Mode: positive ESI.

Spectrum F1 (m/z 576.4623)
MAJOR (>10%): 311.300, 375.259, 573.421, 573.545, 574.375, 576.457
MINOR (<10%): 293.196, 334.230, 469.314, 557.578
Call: Best ion formula, uncertain: C33H63NNaO5+. Another ion of the same compound would help confirm this. RT = 9.5 min

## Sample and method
Organism: Homo sapiens
Instrument: maXis
Study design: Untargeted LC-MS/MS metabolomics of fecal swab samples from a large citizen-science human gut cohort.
Clinical group: unhealthy (not otherwise specified)
Material: feces
Extract: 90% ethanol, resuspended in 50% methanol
Project: AmericanGut3K dataset
Accession: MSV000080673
